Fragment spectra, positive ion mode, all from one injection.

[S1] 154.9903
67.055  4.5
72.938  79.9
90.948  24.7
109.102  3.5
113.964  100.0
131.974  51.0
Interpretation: Likely inorganic or metal-containing ion. Retention 209 s.

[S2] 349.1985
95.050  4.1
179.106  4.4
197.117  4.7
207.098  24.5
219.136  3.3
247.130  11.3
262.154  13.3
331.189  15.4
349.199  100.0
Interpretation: C18H30NaO5+; most likely C18H30O5 as [M+Na]+. No structure assigned. This scan alone may not settle the call. Retention 209 s.
Peak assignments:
95.050 C6H7O+
179.106 C9H16NaO2+
197.117 C11H17O3+
219.136 C12H20NaO2+
247.130 C13H20NaO3+
331.189 C18H28NaO4+ (H2O lost)
349.199 precursor

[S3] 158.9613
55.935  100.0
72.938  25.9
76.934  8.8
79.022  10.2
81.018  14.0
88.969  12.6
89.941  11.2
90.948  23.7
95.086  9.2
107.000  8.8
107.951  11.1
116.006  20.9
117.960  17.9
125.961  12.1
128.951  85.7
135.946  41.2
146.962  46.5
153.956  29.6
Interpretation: Likely inorganic or metal-containing ion. Retention 210 s.

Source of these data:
Organism or sample type: Carissa bispinosa
Acquired on: Q Exactive
Material: leaves
Extract: ethyl acetate (100%)
Method: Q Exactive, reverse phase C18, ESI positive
Study: sdiv ecometabolomics toydataset
MassIVE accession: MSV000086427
